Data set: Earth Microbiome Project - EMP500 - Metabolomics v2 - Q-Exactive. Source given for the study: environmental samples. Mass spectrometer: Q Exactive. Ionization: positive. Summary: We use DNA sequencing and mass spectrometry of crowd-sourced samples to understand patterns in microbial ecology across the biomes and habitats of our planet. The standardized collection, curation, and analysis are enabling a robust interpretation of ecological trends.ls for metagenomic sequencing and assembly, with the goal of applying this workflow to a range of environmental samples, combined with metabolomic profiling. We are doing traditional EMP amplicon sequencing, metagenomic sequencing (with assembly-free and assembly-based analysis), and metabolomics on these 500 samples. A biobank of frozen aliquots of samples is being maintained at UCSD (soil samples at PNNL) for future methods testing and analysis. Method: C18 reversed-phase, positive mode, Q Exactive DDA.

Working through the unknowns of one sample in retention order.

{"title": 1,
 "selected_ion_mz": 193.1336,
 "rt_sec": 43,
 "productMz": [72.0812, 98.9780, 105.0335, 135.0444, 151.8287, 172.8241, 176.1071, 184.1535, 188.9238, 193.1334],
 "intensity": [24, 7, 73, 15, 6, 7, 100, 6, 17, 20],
 "ann": ["C4H10N+", "", "C7H5O+ (loss of C4H12N2)", "", "", "", "C11H14NO+ (loss of NH3)", "", "", "C11H17N2O+ precursor"]}
Assignment: Tentatively Aminobutyl benzamide, NCCCCNC(=O)c1ccccc1 (C11H16N2O, [M+H]+). Likely class: Benzene and substituted derivatives. Estimated probability 0.66.
Ranked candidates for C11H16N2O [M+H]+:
- 0.66 Aminobutyl benzamide, NCCCCNC(=O)c1ccccc1
- 0.34 other

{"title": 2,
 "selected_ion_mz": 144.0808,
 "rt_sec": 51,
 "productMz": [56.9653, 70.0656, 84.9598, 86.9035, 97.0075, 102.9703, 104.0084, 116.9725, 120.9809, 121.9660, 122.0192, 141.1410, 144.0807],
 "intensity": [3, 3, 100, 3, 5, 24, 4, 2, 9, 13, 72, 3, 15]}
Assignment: Ion formula probably C10H10N+. A better scan would help confirm this. Much of the strong signal is not assigned to this ion.

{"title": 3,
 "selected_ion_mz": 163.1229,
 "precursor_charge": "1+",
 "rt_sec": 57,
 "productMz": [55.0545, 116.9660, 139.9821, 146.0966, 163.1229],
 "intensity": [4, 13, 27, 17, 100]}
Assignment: C10H15N2+; most likely C10H14N2 as [M+H]+. No structure assigned.

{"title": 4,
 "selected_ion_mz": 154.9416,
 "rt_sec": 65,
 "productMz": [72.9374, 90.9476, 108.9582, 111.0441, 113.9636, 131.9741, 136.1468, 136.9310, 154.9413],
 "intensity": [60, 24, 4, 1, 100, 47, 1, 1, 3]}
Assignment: Likely inorganic or metal-containing ion. Estimated probability 0.80.

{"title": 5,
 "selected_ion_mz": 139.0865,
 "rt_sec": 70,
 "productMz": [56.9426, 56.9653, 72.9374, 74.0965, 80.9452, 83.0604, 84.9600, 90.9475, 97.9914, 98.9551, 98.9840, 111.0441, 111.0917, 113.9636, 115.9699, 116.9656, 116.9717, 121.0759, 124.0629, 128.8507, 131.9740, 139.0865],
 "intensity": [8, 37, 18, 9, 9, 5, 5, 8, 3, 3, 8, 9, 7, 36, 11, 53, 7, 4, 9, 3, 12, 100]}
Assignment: Ion formula probably C7H11N2O+. Much of the strong signal is not assigned to this ion.

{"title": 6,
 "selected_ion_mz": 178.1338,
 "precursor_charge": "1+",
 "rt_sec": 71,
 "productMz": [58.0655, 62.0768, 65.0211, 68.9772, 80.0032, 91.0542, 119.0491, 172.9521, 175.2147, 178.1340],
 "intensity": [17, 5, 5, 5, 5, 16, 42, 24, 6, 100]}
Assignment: Ion formula probably C10H16N3+.

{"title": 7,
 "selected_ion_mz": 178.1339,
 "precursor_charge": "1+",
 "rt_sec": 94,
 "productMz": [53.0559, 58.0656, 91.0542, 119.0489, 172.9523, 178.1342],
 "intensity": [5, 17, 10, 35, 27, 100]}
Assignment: Ion formula probably C10H16N3+. A better scan would help confirm this.

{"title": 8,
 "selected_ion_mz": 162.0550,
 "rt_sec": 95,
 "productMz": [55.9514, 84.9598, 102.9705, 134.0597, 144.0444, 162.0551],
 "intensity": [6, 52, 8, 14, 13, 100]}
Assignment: C9H8NO2+; most likely C9H7NO2 as [M+H]+. No structure assigned.

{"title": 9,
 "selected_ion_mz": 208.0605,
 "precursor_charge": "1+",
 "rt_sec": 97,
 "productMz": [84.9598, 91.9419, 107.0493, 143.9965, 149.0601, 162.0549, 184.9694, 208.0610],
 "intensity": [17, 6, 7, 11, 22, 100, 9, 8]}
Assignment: Likely calcium adduct ion: CaC4H14N3O4+. Estimated probability 0.60.

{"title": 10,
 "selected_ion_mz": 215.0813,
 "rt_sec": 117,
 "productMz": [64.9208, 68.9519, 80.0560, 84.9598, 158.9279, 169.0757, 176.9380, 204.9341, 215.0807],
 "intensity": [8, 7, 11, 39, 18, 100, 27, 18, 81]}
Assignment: Ion formula probably C12H11N2O2+.

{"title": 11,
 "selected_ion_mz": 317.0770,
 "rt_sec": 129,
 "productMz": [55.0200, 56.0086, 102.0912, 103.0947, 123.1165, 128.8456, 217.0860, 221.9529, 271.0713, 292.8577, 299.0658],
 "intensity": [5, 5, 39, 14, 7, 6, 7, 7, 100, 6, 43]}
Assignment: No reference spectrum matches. Formula candidates: C15H13N2O6+, score 0.90. If right, neutral C15H12N2O6, [M+H]+. Under C15H13N2O6+: peaks explained: 299.0658 C15H11N2O5+, 271.0713 C14H11N2O4+, 217.0860 C13H13O3+. Mass differences fit H2O to 299.0658, CH2O2 to 271.0713.

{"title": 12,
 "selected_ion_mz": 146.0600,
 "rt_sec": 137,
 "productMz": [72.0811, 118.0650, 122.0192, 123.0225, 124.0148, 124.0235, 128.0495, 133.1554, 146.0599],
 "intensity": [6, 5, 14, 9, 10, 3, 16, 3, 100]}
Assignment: Ion formula C9H8NO+; adduct and structure open.

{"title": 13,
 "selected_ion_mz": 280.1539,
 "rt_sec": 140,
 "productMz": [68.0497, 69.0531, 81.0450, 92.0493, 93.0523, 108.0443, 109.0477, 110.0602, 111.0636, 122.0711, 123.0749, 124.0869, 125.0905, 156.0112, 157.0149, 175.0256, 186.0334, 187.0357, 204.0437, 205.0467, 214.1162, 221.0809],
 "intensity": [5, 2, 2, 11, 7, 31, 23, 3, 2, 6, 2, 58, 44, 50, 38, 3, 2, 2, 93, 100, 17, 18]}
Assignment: Ion formula C15H22NO4+; adduct and structure open. Much of the strong signal is not assigned to this ion.

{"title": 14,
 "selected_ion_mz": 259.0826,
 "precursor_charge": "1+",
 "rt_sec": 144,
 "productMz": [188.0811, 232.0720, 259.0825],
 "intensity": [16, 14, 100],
 "ann": ["C10H10N3O+ (loss of C2HNO2)", "C11H10N3O3+ (loss of HCN)", "C12H11N4O3+ precursor"]}
Assignment: C12H11N4O3+; most likely C12H10N4O3 as [M+H]+. No structure assigned. Estimated probability 0.79.

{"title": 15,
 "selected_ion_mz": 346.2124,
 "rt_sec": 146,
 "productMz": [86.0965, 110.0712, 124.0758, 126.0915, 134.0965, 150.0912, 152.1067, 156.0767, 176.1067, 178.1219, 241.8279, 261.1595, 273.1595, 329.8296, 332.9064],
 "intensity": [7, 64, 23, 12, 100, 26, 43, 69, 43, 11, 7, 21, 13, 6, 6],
 "ann": ["C5H12N+", "C5H8N3+", "C7H10NO+", "C7H12NO+", "C9H12N+", "C9H12NO+", "C9H14NO+", "C6H10N3O2+", "C11H14NO+", "C11H16NO+", "", "C15H21N2O2+ (loss of C4H7NO)", "C16H21N2O2+ (loss of C3H7NO)", "", ""]}
Assignment: Ion formula C19H28N3O3+; adduct and structure open. A better scan would help confirm this. Estimated probability 0.96.

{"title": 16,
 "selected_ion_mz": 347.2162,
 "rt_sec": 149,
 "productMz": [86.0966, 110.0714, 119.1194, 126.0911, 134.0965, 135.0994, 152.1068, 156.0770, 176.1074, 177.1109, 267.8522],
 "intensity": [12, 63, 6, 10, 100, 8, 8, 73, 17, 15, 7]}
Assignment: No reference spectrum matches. No confident formula. Fragments with one fitting formula: 156.0770 C6H10N3O2+, 152.1068 C9H14NO+, 134.0965 C9H12N+, 126.0911 C7H12NO+, 110.0714 C5H8N3+, 86.0966 C5H12N+.

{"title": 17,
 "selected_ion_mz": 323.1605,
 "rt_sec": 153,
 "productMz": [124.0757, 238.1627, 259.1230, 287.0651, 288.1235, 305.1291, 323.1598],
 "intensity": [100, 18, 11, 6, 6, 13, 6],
 "ann": ["C7H10NO+", "", "", "", "C16H18NO4+ (loss of H2O + NH3)", "", "C16H23N2O5+ precursor"]}
Assignment: Ion formula C16H23N2O5+; adduct and structure open. A better scan would help confirm this. Estimated probability 0.92.

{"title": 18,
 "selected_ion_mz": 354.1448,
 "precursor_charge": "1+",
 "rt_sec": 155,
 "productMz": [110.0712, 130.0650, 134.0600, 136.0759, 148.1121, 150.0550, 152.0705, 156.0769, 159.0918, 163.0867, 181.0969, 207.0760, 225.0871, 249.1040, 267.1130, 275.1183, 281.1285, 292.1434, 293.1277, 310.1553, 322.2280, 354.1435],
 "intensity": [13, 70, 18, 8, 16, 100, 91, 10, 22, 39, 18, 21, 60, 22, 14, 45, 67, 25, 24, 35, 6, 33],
 "ann": ["C5H8N3+", "C9H8N+", "C8H8NO+", "C8H10NO+", "C10H14N+", "C8H8NO2+", "C8H10NO2+", "C6H10N3O2+", "C10H11N2+", "C9H11N2O+", "C9H13N2O2+", "C10H11N2O3+", "C10H13N2O4+", "", "C16H15N2O2+ (loss of C3H5NO2)", "C18H15N2O+ (loss of CH5NO3)", "C17H17N2O2+ (loss of C2H3NO2)", "C18H18N3O+ (loss of CH2O3)", "C18H17N2O2+ (loss of CH3NO2)", "C18H20N3O2+ (loss of CO2)", "", "C19H20N3O4+ precursor"]}
Assignment: C19H20N3O4+; most likely C19H19N3O4 as [M+H]+. No structure assigned. Estimated probability 0.86.
Ranked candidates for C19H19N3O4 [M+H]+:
- 0.46 Cc1ncc(CO)c(C2NC(C(=O)O)Cc3c2[nH]c2ccccc32)c1O
- 0.09 Cc1ncc(CO)c(C=NC(Cc2c[nH]c3ccccc23)C(=O)O)c1O
- 0.03 O=C(O)C1=CC(=CC=NC(Cc2c[nH]c3ccccc23)C(=O)O)CCN1
- 0.42 other

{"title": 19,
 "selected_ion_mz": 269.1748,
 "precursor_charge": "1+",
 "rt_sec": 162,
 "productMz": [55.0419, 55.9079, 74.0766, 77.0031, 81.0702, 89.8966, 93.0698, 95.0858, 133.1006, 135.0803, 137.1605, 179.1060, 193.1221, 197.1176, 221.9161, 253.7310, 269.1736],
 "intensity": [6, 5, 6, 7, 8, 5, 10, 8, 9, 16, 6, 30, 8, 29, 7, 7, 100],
 "ann": ["", "", "", "", "C6H9+", "", "C7H9+", "C7H11+", "C10H13+", "C9H11O+", "", "C11H15O2+ (loss of C4H10O2)", "C12H17O2+ (loss of C3H8O2)", "C11H17O3+ (loss of C4H8O)", "", "", "C15H25O4+ precursor"]}
Assignment: Ion formula probably C15H25O4+. Estimated probability 0.83.
Ranked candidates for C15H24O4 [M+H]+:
- 0.06 C=CC(C)OC(=O)C(=C)CCCCCC1OC1CO
- 0.06 CCOC1=CC(=O)C(C)(CCC2OCCO2)C(C)C1
- 0.06 C=C1CC(C2COC(C)(C)O2)C(C(=O)OC)C1(C)C
- 0.03 ethyl 2-(8,11-dioxadispiro[3.2.47.24]tridecan-2-yl)acetate, CCOC(=O)CC1CC2(CCC3(CC2)OCCO3)C1
- 0.79 other

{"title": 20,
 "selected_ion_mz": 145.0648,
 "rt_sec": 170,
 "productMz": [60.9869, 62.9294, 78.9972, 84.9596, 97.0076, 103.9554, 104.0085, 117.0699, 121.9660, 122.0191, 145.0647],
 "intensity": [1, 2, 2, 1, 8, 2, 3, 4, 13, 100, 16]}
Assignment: Ion formula C10H9O+; adduct and structure open. Possibly formed in the source. Much of the strong signal is not assigned to this ion.

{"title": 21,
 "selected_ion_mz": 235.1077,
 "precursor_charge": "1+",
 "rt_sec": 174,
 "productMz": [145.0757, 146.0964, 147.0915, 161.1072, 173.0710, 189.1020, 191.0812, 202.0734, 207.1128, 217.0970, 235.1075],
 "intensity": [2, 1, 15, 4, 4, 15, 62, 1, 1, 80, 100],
 "ann": ["", "", "C9H11N2+ (loss of C3H4O3)", "C10H13N2+ (loss of C2H2O3)", "C10H9N2O+ (loss of C2H6O2)", "C11H13N2O+ (loss of CH2O2)", "C10H11N2O2+ (loss of C2H4O)", "", "", "C12H13N2O2+ (loss of H2O)", "C12H15N2O3+ precursor"]}
Assignment: Tentatively 4-(2-hydroxyethyl)-6,7-dimethyl-1H-quinoxaline-2,3-dione, Cc1cc2[nH]c(=O)c(=O)n(CCO)c2cc1C (C12H14N2O3, [M+H]+). Estimated probability 0.56.
Ranked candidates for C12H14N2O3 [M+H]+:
- 0.56 4-(2-hydroxyethyl)-6,7-dimethyl-1H-quinoxaline-2,3-dione, Cc1cc2[nH]c(=O)c(=O)n(CCO)c2cc1C
- 0.44 other

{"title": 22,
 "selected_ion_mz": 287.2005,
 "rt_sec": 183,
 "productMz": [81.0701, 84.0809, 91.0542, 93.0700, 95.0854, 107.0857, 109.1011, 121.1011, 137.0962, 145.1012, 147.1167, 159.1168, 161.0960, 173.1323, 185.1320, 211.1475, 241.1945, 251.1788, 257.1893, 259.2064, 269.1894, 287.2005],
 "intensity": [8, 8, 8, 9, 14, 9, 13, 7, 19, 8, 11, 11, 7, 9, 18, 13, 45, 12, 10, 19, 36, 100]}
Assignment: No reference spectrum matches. No confident formula. Mass differences fit H2O to 269.1894, CO to 259.2064, 2 H2O to 251.1788, CH2O2 to 241.1945. Fragments with one fitting formula: 173.1323 C13H17+, 159.1168 C12H15+, 147.1167 C11H15+, 145.1012 C11H13+, 137.0962 C9H13O+, 121.1011 C9H13+, 109.1011 C8H13+, 107.0857 C8H11+, 95.0854 C7H11+, 93.0700 C7H9+, 91.0542 C7H7+, 84.0809 C5H10N+, 81.0701 C6H9+.
